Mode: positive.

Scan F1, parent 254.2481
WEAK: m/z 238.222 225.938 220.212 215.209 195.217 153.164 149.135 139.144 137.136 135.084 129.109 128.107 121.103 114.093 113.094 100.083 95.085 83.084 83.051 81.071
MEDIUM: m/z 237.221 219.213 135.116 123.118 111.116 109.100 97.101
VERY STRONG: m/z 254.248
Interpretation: Composition C16H32NO+; not identified further. This scan alone may not settle the call. RT 6.5 min.

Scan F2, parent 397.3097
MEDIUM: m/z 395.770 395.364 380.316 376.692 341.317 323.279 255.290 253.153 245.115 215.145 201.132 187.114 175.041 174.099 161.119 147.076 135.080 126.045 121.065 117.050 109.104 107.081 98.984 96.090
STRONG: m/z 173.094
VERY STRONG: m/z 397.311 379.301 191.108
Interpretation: Composition C27H41O2+; not identified further. RT 7.2 min.

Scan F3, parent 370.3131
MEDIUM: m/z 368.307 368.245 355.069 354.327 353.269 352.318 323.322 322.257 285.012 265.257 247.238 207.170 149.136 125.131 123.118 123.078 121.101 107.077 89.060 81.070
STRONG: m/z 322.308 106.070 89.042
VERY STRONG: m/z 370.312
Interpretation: Best ion formula, uncertain: C22H44NOS+. RT 7.8 min.

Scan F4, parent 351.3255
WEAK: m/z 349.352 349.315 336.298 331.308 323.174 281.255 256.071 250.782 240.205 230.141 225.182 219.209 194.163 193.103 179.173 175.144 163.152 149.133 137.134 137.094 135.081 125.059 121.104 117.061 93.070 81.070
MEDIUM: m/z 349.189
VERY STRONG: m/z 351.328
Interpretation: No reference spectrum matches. No formula scored well. Small ions: 135.081 C9H11O+, 93.070 C7H9+, 81.070 C6H9+. RT 7.7 min.

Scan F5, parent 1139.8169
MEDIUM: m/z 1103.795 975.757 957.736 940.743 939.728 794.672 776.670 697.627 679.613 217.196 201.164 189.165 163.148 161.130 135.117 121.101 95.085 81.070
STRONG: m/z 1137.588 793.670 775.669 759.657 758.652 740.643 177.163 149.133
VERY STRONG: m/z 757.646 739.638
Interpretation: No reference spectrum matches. No formula scored well. Losses from the precursor: 2 H2O to 1103.795. Small ions: 163.148 C12H19+, 149.133 C11H17+, 135.117 C10H15+, 121.101 C9H13+, 95.085 C7H11+, 81.070 C6H9+. RT 6.9 min.

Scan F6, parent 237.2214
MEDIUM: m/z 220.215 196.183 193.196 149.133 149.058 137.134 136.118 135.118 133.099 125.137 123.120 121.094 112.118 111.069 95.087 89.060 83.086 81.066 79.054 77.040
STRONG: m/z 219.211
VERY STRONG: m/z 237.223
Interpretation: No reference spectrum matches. No formula scored well. Losses from the precursor: H2O to 219.211. Small ions: 149.133 C11H17+, 83.086 C6H11+, 79.054 C6H7+. RT 7.1 min.

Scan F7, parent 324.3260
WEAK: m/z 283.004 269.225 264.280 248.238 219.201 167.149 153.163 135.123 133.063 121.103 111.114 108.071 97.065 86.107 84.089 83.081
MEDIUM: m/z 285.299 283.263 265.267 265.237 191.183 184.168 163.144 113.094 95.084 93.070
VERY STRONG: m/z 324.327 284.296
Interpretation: Ion C21H42NO+, likely [M+H]+ of C21H41NO; structure open. RT 7.7 min.

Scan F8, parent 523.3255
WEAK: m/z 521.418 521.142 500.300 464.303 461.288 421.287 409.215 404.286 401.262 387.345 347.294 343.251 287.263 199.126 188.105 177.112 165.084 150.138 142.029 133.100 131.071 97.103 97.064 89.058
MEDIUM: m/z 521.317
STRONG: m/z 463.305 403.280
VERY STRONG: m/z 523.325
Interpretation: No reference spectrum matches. No formula scored well. Losses from the precursor: C2H4O2 to 463.305, C6H8O6 to 347.294. RT 7.0 min.

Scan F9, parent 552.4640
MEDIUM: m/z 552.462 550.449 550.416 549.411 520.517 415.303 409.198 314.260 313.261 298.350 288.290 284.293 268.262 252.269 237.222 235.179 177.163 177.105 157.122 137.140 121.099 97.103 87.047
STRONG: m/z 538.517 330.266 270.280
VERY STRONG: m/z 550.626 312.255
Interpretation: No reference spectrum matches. No formula scored well. Small ions: 157.122 C9H17O2+. RT 9.3 min.

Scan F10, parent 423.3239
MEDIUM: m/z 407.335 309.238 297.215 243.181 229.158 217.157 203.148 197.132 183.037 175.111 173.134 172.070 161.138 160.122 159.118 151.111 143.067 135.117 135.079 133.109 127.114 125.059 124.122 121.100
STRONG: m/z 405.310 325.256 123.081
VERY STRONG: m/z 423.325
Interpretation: Best ion formula, uncertain: C29H43O2+. This scan alone may not settle the call. RT 7.5 min.

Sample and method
Sample origin: Homo sapiens
Mass spectrometer: maXis
Study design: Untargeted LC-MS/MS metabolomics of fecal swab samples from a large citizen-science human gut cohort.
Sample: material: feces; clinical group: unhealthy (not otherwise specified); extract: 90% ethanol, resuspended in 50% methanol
Study: AmericanGut3K dataset
